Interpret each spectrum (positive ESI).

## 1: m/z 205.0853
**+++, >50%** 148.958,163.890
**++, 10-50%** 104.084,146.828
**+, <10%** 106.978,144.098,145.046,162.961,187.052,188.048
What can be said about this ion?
Ion formula probably C12H13O3+. This scan alone may not settle the call. Some main peaks are unassigned, so the spectrum may be mixed. It comes off at 25.7 min.

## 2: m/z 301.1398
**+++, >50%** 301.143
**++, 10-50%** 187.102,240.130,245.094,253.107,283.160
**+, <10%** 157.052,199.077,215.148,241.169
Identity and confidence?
Ion formula probably C16H22NaO4+. This scan alone may not settle the call. It comes off at 25.9 min.

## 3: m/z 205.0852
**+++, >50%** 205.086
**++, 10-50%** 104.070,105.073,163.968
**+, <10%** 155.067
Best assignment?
Ion formula probably C12H13O3+. This scan alone may not settle the call. It comes off at 25.9 min.

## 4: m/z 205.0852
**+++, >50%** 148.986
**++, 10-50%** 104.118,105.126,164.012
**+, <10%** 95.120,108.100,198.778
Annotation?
Ion formula probably C12H13O3+. This scan alone may not settle the call. Some main peaks are unassigned, so the spectrum may be mixed. It comes off at 25.9 min.

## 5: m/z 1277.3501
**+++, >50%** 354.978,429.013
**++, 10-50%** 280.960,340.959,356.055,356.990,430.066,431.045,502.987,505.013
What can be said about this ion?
Likely siloxane background ion. This scan alone may not settle the call. Confidence 0.93. It comes off at 25.9 min.

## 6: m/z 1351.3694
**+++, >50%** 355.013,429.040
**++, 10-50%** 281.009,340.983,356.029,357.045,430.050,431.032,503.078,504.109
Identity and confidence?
Likely siloxane background ion. This scan alone may not settle the call. Confidence 0.93. It comes off at 26.2 min.

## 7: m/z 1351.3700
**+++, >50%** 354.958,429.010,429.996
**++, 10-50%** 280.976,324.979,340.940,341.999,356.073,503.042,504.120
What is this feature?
Likely siloxane background ion. This scan alone may not settle the call. Confidence 0.93. It comes off at 26.2 min.

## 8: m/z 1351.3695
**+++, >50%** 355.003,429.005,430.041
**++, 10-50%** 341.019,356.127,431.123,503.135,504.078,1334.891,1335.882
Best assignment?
Likely siloxane background ion. This scan alone may not settle the call. Confidence 0.93. It comes off at 26.4 min.

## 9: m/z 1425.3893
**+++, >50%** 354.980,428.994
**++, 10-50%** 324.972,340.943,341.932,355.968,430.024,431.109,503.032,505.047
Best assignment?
Likely siloxane background ion. This scan alone may not settle the call. Confidence 0.93. It comes off at 26.5 min.

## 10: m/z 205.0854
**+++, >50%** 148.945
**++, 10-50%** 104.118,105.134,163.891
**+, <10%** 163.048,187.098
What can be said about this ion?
Ion formula probably C12H13O3+. This scan alone may not settle the call. Some main peaks are unassigned, so the spectrum may be mixed. It comes off at 26.6 min.

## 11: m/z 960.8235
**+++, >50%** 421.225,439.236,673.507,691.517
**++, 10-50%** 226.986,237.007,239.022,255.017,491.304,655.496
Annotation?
Not annotated. It comes off at 26.7 min.

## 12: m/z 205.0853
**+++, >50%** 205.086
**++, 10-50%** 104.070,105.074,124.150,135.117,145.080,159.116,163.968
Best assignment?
Ion formula probably C12H13O3+. This scan alone may not settle the call. It comes off at 26.8 min.

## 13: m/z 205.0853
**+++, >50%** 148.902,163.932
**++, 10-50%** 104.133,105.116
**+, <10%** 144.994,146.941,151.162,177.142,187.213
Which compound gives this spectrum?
Ion formula probably C12H13O3+. This scan alone may not settle the call. Some main peaks are unassigned, so the spectrum may be mixed. It comes off at 26.8 min.

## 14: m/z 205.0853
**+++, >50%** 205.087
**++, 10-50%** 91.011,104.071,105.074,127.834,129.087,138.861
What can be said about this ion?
Ion formula probably C12H13O3+. This scan alone may not settle the call. It comes off at 27.0 min.

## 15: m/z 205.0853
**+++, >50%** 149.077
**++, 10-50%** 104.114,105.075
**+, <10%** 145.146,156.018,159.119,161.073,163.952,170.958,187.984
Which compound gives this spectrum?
Ion formula probably C12H13O3+. This scan alone may not settle the call. Some main peaks are unassigned, so the spectrum may be mixed. It comes off at 27.0 min.

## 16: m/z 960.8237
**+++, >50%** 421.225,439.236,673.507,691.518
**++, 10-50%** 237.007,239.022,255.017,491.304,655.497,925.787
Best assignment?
Losses from the precursor: H2O + NH3 to 925.787. It comes off at 27.0 min.

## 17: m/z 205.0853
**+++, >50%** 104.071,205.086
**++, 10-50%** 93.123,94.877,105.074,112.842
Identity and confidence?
Ion formula probably C12H13O3+. This scan alone may not settle the call. It comes off at 27.2 min.

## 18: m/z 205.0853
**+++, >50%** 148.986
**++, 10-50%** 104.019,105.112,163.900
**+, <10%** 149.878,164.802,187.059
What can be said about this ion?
Ion formula probably C12H13O3+. This scan alone may not settle the call. Some main peaks are unassigned, so the spectrum may be mixed. It comes off at 27.2 min.

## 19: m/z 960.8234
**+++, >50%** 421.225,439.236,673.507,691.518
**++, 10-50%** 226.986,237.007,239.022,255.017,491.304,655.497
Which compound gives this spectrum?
Unassigned. It comes off at 27.4 min.

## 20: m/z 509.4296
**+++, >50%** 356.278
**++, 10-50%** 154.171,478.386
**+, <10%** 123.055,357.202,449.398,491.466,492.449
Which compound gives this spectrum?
Losses from the precursor: CH5N to 478.386. Ranked ion formulas (unconfirmed): C30H57N2O4+ (score 0.68, explains 65%). If C30H57N2O4+: main product ions: 478.386 C29H52NO4+, 356.278 C20H38NO4+. It comes off at 27.5 min.

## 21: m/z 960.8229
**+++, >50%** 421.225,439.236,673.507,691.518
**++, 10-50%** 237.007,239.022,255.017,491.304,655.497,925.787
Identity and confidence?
Losses from the precursor: H2O + NH3 to 925.787. It comes off at 27.6 min.

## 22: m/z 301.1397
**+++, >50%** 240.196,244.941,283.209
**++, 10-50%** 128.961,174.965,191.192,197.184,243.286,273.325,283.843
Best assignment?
Ion formula probably C16H22NaO4+. This scan alone may not settle the call. It comes off at 27.7 min.

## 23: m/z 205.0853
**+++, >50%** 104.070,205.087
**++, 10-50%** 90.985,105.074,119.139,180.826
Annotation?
Likely siloxane background ion. This scan alone may not settle the call. Confidence 0.89. It comes off at 27.7 min.

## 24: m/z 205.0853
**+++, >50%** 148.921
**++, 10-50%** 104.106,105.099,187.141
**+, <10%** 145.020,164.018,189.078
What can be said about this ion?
Likely siloxane background ion. This scan alone may not settle the call. Confidence 0.91. It comes off at 27.7 min.

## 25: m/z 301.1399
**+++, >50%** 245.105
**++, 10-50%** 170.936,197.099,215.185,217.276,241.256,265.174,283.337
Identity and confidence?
Ion formula probably C16H22NaO4+. This scan alone may not settle the call. It comes off at 28.0 min.

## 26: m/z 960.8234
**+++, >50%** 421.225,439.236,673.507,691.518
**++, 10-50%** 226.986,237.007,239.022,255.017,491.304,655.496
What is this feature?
No annotation. It comes off at 28.0 min.

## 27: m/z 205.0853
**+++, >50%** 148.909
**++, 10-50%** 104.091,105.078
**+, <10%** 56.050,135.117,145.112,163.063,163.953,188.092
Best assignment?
Composition C12H13O3+; not identified further. This scan alone may not settle the call. Some main peaks are unassigned, so the spectrum may be mixed. It comes off at 28.0 min.

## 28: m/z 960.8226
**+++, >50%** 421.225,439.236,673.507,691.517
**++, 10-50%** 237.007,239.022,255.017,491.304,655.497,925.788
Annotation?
Losses from the precursor: H2O + NH3 to 925.788. It comes off at 28.1 min.

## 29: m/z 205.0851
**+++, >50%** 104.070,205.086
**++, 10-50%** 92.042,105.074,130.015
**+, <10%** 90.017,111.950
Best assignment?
Ion formula probably C12H13O3+. This scan alone may not settle the call. It comes off at 28.1 min.

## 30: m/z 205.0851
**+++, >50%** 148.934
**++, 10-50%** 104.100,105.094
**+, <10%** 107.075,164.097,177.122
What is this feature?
Ion formula probably C12H13O3+. This scan alone may not settle the call. Some main peaks are unassigned, so the spectrum may be mixed. It comes off at 28.1 min.

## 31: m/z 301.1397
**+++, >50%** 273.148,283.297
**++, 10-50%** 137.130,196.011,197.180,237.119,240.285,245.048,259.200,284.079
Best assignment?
Ion formula probably C16H22NaO4+. This scan alone may not settle the call. It comes off at 28.2 min.

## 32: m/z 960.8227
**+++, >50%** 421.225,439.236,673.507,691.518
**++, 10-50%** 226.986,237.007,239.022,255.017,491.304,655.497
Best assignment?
No annotation. It comes off at 28.3 min.

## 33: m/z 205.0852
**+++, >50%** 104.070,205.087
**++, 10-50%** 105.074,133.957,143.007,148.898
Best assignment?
Composition C12H13O3+; not identified further. This scan alone may not settle the call. It comes off at 28.3 min.

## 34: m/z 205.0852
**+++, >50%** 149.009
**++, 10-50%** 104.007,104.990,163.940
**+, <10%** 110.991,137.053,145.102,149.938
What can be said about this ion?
Composition C12H13O3+; not identified further. This scan alone may not settle the call. Some main peaks are unassigned, so the spectrum may be mixed. It comes off at 28.3 min.

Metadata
Instrument: LTQ Velos ETD
Method: LC-MS/MS lipidomics, positive mode
Run type: blank
Project: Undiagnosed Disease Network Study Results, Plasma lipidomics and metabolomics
